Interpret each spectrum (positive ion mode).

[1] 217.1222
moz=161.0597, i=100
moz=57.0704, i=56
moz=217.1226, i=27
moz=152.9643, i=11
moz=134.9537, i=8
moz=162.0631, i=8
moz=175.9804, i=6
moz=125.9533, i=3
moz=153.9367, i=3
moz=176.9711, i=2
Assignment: Best ion formula, uncertain: C14H17O2+. Eluted at 307 s.
Annotated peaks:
- m/z 57.0704 C4H9+
- m/z 161.0597 C10H9O2+ loss of C4H8
- m/z 217.1226 C14H17O2+ (precursor)

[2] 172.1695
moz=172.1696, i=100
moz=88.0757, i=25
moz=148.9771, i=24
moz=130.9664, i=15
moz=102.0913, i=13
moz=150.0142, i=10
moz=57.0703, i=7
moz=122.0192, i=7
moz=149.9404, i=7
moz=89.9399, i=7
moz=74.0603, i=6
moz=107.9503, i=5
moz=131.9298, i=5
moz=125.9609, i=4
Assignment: Likely formula C10H21NO ([M+H]+, ion C10H22NO+). Eluted at 305 s.

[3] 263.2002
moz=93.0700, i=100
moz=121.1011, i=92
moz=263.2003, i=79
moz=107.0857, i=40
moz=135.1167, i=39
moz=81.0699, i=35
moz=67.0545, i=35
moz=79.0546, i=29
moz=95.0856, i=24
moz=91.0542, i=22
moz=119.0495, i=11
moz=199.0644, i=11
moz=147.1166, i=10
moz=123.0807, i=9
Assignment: A weak lead: FA 17:3;O, C17H28O3, [M+H-H2O]+. Eluted at 305 s.
Annotated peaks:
- m/z 67.0545 C5H7+
- m/z 79.0546 C6H7+
- m/z 81.0699 C6H9+
- m/z 91.0542 C7H7+
- m/z 93.0700 C7H9+
- m/z 95.0856 C7H11+
- m/z 107.0857 C8H11+
- m/z 119.0495 C8H7O+
- m/z 121.1011 C9H13+
- m/z 123.0807 C8H11O+
- m/z 135.1167 C10H15+
- m/z 147.1166 C11H15+
- m/z 263.2003 C17H27O2+ (precursor)

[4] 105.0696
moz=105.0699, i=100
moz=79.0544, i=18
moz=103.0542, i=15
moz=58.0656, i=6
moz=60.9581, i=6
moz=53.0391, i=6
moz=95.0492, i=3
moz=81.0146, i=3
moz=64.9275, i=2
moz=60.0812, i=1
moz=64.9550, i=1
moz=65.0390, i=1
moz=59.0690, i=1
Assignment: Composition C8H9+; not identified further. Eluted at 306 s.

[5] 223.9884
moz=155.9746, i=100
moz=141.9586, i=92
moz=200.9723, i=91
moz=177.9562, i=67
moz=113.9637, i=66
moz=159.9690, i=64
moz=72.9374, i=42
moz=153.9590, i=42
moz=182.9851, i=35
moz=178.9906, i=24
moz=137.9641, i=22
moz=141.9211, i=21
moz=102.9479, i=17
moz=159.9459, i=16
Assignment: Likely inorganic or metal-containing ion. Eluted at 306 s.

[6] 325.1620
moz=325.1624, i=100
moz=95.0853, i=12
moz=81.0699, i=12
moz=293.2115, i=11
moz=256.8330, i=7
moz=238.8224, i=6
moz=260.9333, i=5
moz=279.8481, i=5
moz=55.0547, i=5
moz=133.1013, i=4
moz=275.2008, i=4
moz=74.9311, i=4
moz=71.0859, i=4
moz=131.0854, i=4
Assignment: Best ion formula, uncertain: C15H26NaO6+. Eluted at 306 s.

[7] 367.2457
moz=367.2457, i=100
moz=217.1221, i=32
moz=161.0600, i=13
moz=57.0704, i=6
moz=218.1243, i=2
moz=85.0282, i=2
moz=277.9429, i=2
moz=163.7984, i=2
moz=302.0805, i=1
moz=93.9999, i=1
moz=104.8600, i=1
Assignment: Best ion formula, uncertain: C19H36NaO5+. This ion alone may not settle the call. Eluted at 308 s.

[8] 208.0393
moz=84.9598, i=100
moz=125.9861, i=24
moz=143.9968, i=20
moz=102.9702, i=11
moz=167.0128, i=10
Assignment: Probably not a sample metabolite as such: calcium adduct ion, CaC7H10N3O2+. Eluted at 305 s.

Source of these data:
Organism: Mus musculus
Instrument: Q Exactive
Study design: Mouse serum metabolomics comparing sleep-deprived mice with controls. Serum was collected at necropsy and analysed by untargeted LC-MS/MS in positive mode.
Sample: treatment: sleep deprivation; material: serum; extract: methanol-water (4:1); method: C18 reverse phase, positive mode, Q Exactive; strain: C57BL/6N
Title: ONR Primary - plasma
Accession: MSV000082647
